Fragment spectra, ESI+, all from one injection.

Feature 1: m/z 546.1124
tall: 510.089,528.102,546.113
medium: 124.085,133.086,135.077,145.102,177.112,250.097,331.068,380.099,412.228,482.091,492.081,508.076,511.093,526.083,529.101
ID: Ion formula probably C27H20N3O10+. Confidence 0.78. RT = 8.0 min.
Chance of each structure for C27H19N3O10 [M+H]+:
- O=C(O)c1cc(N=C2C=C(Nc3ccc(O)c(C(=O)O)c3)C(=Nc3ccc(O)c(C(=O)O)c3)C=C2O)ccc1O, p=0.20
- not listed, p=0.80
Peak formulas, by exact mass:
- 250.097 C15H12N3O+
- 331.068 C19H11N2O4+
- 492.081 C27H14N3O7+ (loss of 3 H2O)
- 510.089 C27H16N3O8+ (loss of 2 H2O)
- 528.102 C27H18N3O9+ (loss of H2O)
- 546.113 C27H20N3O10+ precursor

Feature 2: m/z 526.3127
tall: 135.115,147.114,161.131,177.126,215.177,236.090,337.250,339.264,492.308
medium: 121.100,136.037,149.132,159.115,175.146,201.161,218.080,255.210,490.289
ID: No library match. Formula candidates: C24H49NO9P+ (100% of fragment height); C31H44NO6+ (100% of fragment height). The first would be C24H48NO9P as [M+H]+. If C24H49NO9P+: main product ions: 490.289 C24H45NO7P+, 339.264 C17H40O4P+, 337.250 C17H38O4P+, 255.210 C19H27+, 236.090 C12H14NO4+, 215.177 C16H23+, 201.161 C15H21+, 177.126 C12H17O+, 175.146 C13H19+, 161.131 C12H17+, 159.115 C12H15+, 149.132 C11H17+, 147.114 C11H15+, 136.037 C7H6NO2+, 135.115 C10H15+, 121.100 C9H13+. Precursor loses 2 H2O to 490.289. RT = 8.0 min

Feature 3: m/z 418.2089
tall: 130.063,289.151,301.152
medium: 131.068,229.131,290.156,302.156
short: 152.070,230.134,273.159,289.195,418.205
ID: C25H28N3O3+; most likely C25H27N3O3 as [M+H]+. No structure assigned. Confidence 0.87. RT = 7.5 min.
Peak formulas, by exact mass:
- 130.063 C9H8N+
- 152.070 C8H10NO2+
- 229.131 C14H17N2O+
- 289.151 C16H21N2O3+
- 289.195 C22H25+
- 301.152 C17H21N2O3+

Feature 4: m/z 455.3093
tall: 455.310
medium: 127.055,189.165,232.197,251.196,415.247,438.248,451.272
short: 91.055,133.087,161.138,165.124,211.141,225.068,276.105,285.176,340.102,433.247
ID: Ion formula probably C27H44NaO4+. This scan alone may not settle the call. RT = 10.0 min

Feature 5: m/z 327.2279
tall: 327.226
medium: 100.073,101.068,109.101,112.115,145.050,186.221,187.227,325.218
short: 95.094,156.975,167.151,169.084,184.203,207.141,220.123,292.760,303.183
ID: Ion formula probably C20H32NaO2+. This scan alone may not settle the call. RT = 10.5 min

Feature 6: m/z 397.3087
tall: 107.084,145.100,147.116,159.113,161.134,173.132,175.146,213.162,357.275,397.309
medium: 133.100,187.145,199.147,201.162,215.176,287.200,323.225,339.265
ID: Composition C27H41O2+; not identified further. This scan alone may not settle the call. Confidence 0.96. RT = 8.5 min.
Peak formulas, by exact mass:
- 107.084 C8H11+
- 133.100 C10H13+
- 145.100 C11H13+
- 147.116 C11H15+
- 173.132 C13H17+
- 175.146 C13H19+
- 199.147 C15H19+
- 201.162 C15H21+
- 213.162 C16H21+
- 215.176 C16H23+
- 287.200 C19H27O2+
- 339.265 C24H35O+ (loss of C3H6O)
- 357.275 C24H37O2+ (loss of C3H4)
- 397.309 C27H41O2+ precursor

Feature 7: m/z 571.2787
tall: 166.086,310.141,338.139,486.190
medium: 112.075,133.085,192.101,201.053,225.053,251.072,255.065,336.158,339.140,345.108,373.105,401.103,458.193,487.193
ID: [M+H]+ of C34H38N2O6; a weak lead is O=C(C1C=CC(c2ccc3c(c2)OCO3)C(C=Cc2ccc3c(c2)OCO3)C1C(=O)N1CCCCC1)N1CCCCC1 or something close to it. This scan alone may not settle the call. Confidence 0.51. RT = 9.5 min.
Chance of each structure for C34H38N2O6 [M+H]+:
- O=C(C1C=CC(c2ccc3c(c2)OCO3)C(C=Cc2ccc3c(c2)OCO3)C1C(=O)N1CCCCC1)N1CCCCC1, p=0.26
- O=C(C1C=CC(c2ccc3c(c2)OCO3)C(C(=O)N2CCCCC2)C1C=Cc1ccc2c(c1)OCO2)N1CCCCC1, p=0.12
- Pipercyclobutanamide A(rel), O=C(C=CC1C(C=Cc2ccc3c(c2)OCO3)C(C(=O)N2CCCCC2)C1c1ccc2c(c1)OCO2)N1CCCCC1, p=0.05
- O=C(C=CC1C(c2ccc3c(c2)OCO3)C=CC(C(=O)N2CCCCC2)C1c1ccc2c(c1)OCO2)N1CCCCC1, p=0.04
- O=C(C1C(C=Cc2ccc3c(c2)OCO3)C(C=Cc2ccc3c(c2)OCO3)C1C(=O)N1CCCCC1)N1CCCCC1, p=0.03
- not listed, p=0.50
Peak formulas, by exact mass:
- 112.075 C6H10NO+
- 166.086 C9H12NO2+
- 192.101 C11H14NO2+
- 201.053 C12H9O3+
- 225.053 C14H9O3+
- 255.065 C15H11O4+
- 310.141 C19H20NO3+
- 336.158 C21H22NO3+
- 338.139 C20H20NO4+
- 373.105 C23H17O5+
- 401.103 C24H17O6+
- 458.193 C28H28NO5+
- 486.190 C29H28NO6+ (loss of C5H11N)

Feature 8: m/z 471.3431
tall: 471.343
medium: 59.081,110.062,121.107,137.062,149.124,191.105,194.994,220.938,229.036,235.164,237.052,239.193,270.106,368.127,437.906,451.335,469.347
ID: Ion formula probably C30H47O4+. This scan alone may not settle the call. Some main peaks are unassigned, so the spectrum may be mixed. RT = 10.8 min

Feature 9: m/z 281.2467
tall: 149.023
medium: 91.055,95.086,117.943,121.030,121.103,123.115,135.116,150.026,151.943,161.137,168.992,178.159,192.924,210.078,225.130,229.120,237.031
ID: Composition C18H33O2+; not identified further. This scan alone may not settle the call. Some main peaks are unassigned, so the spectrum may be mixed. RT = 10.6 min

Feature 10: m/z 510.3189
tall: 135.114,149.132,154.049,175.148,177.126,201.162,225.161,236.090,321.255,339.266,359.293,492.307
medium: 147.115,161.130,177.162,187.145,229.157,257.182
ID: Ion formula probably C31H44NO5+. Confidence 0.70. RT = 8.2 min.
Chance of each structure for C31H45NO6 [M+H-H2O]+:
- CC(CCC(=O)Nc1ccc(O)c(C(=O)O)c1)C1CCC2C3CCC4CC(O)CCC4(C)C3CC(O)C12C (in silico), p=0.20
- not listed, p=0.80
Peak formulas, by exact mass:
- 147.115 C11H15+
- 149.132 C11H17+
- 154.049 C7H8NO3+
- 161.130 C12H17+
- 175.148 C13H19+
- 177.126 C12H17O+
- 177.162 C13H21+
- 187.145 C14H19+
- 201.162 C15H21+
- 225.161 C17H21+
- 229.157 C16H21O+
- 236.090 C12H14NO4+
- 321.255 C24H33+
- 339.266 C24H35O+
- 359.293 C24H39O2+
- 492.307 C31H42NO4+ (loss of H2O)

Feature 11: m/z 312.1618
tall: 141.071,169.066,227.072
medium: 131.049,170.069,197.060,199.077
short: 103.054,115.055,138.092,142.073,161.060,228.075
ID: Ion formula probably C16H26NO3S+. Confidence 0.63. RT = 8.4 min.
Peak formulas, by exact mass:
- 103.054 C8H7+
- 115.055 C9H7+
- 131.049 C9H7O+
- 138.092 C8H12NO+
- 141.071 C11H9+
- 161.060 C10H9O2+
- 169.066 C9H13OS+
- 197.060 C10H13O2S+
- 199.077 C10H15O2S+
- 227.072 C11H15O3S+ (loss of C5H11N)

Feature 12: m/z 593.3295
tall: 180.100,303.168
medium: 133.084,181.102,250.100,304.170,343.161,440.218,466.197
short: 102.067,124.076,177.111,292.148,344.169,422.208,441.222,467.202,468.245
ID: C33H45N4O6+; most likely C33H44N4O6 as [M+H]+. No structure assigned. Confidence 0.89. RT = 7.5 min.
Chance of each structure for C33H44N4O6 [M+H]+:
- Urobilinogen, CCC1=C(C)C(Cc2[nH]c(Cc3[nH]c(CC4NC(=O)C(C)=C4CC)c(C)c3CCC(=O)O)c(CCC(=O)O)c2C)NC1=O, p=0.47
- CCC1=C(C)C(Cc2[nH]c(Cc3[nH]c(CC4NC(=O)C(CC)=C4C)c(C)c3CCC(=O)O)c(CCC(=O)O)c2C)NC1=O, p=0.04
- CCC1=C(C)C(Cc2[nH]c(Cc3[nH]c(C=C4NC(=O)C(C)C4CC)c(C)c3CCC(=O)O)c(CCC(=O)O)c2C)NC1=O, p=0.04
- not listed, p=0.45
Peak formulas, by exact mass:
- 102.067 C3H8N3O+
- 124.076 C7H10NO+
- 180.100 C10H14NO2+
- 250.100 C8H16N3O6+
- 292.148 C11H22N3O6+
- 422.208 C24H28N3O4+
- 440.218 C24H30N3O5+
- 466.197 C25H28N3O6+
- 468.245 C26H34N3O5+

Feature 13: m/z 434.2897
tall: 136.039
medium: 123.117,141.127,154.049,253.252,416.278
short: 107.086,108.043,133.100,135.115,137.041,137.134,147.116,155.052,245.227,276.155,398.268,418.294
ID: Ion formula probably C25H40NO5+. This scan alone may not settle the call. Confidence 0.89. RT = 10.6 min.
Chance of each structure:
- 3-Nitrobenzyl 3-oxooctadecanoate, CCCCCCCCCCCCCCCC(=O)CC(=O)OCc1cccc([N+](=O)[O-])c1 as [M+H]+, p=0.12
- CC(=CCCC(C=O)=CCC(O)C1=CC(=O)OC1O)CCC1=C(C)CCCC1(C)C as [M+NH4]+, p=0.06
- CC(=CCCC1C=CC(C2=CC(=O)OC2O)OC1O)CCC1=C(C)CCCC1(C)C as [M+NH4]+, p=0.05
- not listed, p=0.77
Peak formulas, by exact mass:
- 107.086 C8H11+
- 108.043 C6H6NO+
- 123.117 C9H15+
- 133.100 C10H13+
- 135.115 C10H15+
- 136.039 C7H6NO2+
- 141.127 C9H17O+
- 147.116 C11H15+
- 154.049 C7H8NO3+
- 245.227 C18H29+
- 253.252 C17H33O+
- 398.268 C25H36NO3+ (loss of 2 H2O)
- 416.278 C25H38NO4+ (loss of H2O)

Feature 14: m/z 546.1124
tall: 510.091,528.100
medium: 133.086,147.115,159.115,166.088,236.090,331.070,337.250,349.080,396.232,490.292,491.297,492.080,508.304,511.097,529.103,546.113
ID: C27H20N3O10+; most likely C27H19N3O10 as [M+H]+. No structure assigned. This scan alone may not settle the call. Confidence 0.88. RT = 7.4 min.
Peak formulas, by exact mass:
- 349.080 C19H13N2O5+
- 492.080 C27H14N3O7+ (loss of 3 H2O)
- 510.091 C27H16N3O8+ (loss of 2 H2O)
- 528.100 C27H18N3O9+ (loss of H2O)
- 546.113 C27H20N3O10+ precursor

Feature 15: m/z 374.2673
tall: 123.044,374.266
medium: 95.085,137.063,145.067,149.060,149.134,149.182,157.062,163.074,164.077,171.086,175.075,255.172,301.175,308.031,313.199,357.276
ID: Ion formula probably C23H36NO3+. Confidence 0.80. RT = 9.2 min.
Peak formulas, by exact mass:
- 95.085 C7H11+
- 123.044 C7H7O2+
- 149.060 C9H9O2+
- 157.062 C11H9O+
- 163.074 C10H11O2+
- 175.075 C11H11O2+
- 255.172 C18H23O+
- 374.266 C23H36NO3+ precursor

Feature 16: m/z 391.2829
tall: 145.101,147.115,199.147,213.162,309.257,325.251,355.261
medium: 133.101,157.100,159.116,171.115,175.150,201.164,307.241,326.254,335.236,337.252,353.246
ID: Tentatively 12-Ketolithocholic acid, CC(CCC(=O)O)C1CCC2C3CCC4CC(O)CCC4(C)C3CC(=O)C12C (C24H38O4, [M+H]+). Confidence 0.51. RT = 7.9 min.
Chance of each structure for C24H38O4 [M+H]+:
- 12-Ketolithocholic acid, CC(CCC(=O)O)C1CCC2C3CCC4CC(O)CCC4(C)C3CC(=O)C12C, p=0.51
- 7beta-Hydroxy-12-oxo-5beta-cholan-24-oic Acid, CC(CCC(=O)O)C1CCC2C3C(O)CC4CCCCC4(C)C3CC(=O)C12C, p=0.04
- not listed, p=0.45
Peak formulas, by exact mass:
- 133.101 C10H13+
- 145.101 C11H13+
- 147.115 C11H15+
- 157.100 C12H13+
- 159.116 C12H15+
- 171.115 C13H15+
- 199.147 C15H19+
- 201.164 C15H21+
- 213.162 C16H21+
- 307.241 C23H31+ (loss of CH8O4)
- 309.257 C23H33+ (loss of CH6O4)
- 325.251 C23H33O+ (loss of CH6O3)
- 337.252 C24H33O+ (loss of 3 H2O)
- 355.261 C24H35O2+ (loss of 2 H2O)

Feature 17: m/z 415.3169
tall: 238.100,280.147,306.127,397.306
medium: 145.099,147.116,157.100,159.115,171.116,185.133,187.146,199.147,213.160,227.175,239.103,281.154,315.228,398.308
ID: Ion formula probably C27H43O3+. Confidence 0.74. RT = 8.5 min.
Peak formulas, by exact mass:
- 145.099 C11H13+
- 147.116 C11H15+
- 157.100 C12H13+
- 159.115 C12H15+
- 171.116 C13H15+
- 185.133 C14H17+
- 187.146 C14H19+
- 199.147 C15H19+
- 213.160 C16H21+
- 315.228 C21H31O2+
- 397.306 C27H41O2+ (loss of H2O)

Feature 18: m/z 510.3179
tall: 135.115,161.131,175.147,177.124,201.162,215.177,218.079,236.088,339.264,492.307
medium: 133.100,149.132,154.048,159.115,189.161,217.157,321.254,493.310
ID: Ion formula probably C31H44NO5+. Confidence 0.70. RT = 8.6 min.
Chance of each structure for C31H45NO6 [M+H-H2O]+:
- CC(CCC(=O)Nc1ccc(O)c(C(=O)O)c1)C1CCC2C3CCC4CC(O)CCC4(C)C3CC(O)C12C (in silico), p=0.20
- not listed, p=0.80
Peak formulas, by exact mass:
- 133.100 C10H13+
- 135.115 C10H15+
- 149.132 C11H17+
- 154.048 C7H8NO3+
- 159.115 C12H15+
- 161.131 C12H17+
- 175.147 C13H19+
- 189.161 C14H21+
- 201.162 C15H21+
- 215.177 C16H23+
- 217.157 C15H21O+
- 218.079 C12H12NO3+
- 236.088 C12H14NO4+
- 321.254 C24H33+
- 339.264 C24H35O+
- 492.307 C31H42NO4+ (loss of H2O)

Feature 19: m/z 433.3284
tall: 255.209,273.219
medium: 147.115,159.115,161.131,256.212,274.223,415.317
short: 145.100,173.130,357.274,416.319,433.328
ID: [M+H]+ of C27H44O4; a weak lead is Barbourgenin, CC1C2C(CC3C4CCC5CC(O)CCC5(C)C4CCC32C)OC12CCC(CO)CO2 or something close to it. Confidence 0.50. RT = 9.9 min.
Peak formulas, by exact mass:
- 145.100 C11H13+
- 147.115 C11H15+
- 159.115 C12H15+
- 161.131 C12H17+
- 173.130 C13H17+
- 255.209 C19H27+
- 273.219 C19H29O+
- 357.274 C24H37O2+ (loss of C3H8O2)
- 415.317 C27H43O3+ (loss of H2O)
- 433.328 C27H45O4+ precursor

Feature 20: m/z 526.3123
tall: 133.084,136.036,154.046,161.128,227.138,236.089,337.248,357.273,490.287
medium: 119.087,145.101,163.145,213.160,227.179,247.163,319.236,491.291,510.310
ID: Ion formula probably C31H44NO6+. Another ion of the same compound would help confirm this. Confidence 0.88. RT = 7.5 min.
Peak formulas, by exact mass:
- 145.101 C11H13+
- 227.179 C17H23+
- 236.089 C12H14NO4+
- 337.248 C24H33O+
- 357.273 C24H37O2+

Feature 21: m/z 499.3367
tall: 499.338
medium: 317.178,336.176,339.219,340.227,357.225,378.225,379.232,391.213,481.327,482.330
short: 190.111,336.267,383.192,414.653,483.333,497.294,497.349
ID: Ion formula probably C29H48NaO5+. This scan alone may not settle the call. RT = 10.3 min

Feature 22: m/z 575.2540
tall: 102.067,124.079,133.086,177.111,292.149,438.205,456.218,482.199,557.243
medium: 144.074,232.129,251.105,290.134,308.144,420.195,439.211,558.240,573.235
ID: Ion formula probably C33H36FN2O6+. Confidence 0.89. RT = 7.5 min.
Chance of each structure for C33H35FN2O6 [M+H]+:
- ortho-Hydroxyatorvastatin, CC(C)c1c(C(=O)Nc2ccccc2O)c(-c2ccccc2)c(-c2ccc(F)cc2)n1CCC(O)CC(O)CC(=O)O, p=0.08
- CC(C)c1c(C(=O)Nc2ccccc2)c(-c2ccccc2)c(-c2ccc(F)cc2)n1CCC(O)CC(CC(=O)O)OO, p=0.05
- CC(CO)c1c(C(=O)Nc2ccccc2)c(-c2ccccc2)c(-c2ccc(F)cc2)n1CCC(O)CC(O)CC(=O)O (in silico), p=0.04
- CC(C)(O)c1c(C(=O)Nc2ccccc2)c(-c2ccccc2)c(-c2ccc(F)cc2)n1CCC(O)CC(O)CC(=O)O (in silico), p=0.03
- not listed, p=0.80
Peak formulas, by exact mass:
- 292.149 C20H19FN+
- 557.243 C33H34FN2O5+ (loss of H2O)

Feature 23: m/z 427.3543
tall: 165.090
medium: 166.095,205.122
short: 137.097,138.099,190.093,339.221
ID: C29H47O2+; most likely C29H46O2 as [M+H]+. No structure assigned. Confidence 0.80. RT = 10.4 min.
Peak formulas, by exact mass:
- 165.090 C10H13O2+
- 205.122 C13H17O2+

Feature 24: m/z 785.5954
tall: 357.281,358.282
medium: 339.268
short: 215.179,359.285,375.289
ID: Composition C48H81O8+; not identified further. RT = 8.3 min

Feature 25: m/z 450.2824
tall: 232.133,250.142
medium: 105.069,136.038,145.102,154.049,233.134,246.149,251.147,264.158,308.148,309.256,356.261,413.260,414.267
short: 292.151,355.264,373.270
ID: Ion formula probably C25H40NO6+. Confidence 0.51. RT = 7.8 min.
Peak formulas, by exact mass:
- 105.069 C8H9+
- 136.038 C7H6NO2+
- 145.102 C11H13+
- 154.049 C7H8NO3+
- 232.133 C14H18NO2+
- 246.149 C15H20NO2+
- 250.142 C14H20NO3+
- 264.158 C15H22NO3+
- 292.151 C16H22NO4+
- 308.148 C16H22NO5+
- 309.256 C23H33+
- 355.264 C24H35O2+ (loss of CH5NO4)
- 373.270 C24H37O3+ (loss of CH3NO3)

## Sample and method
The study covers: Homo sapiens, Rattus norvegicus
Acquired on: maXis
Preparation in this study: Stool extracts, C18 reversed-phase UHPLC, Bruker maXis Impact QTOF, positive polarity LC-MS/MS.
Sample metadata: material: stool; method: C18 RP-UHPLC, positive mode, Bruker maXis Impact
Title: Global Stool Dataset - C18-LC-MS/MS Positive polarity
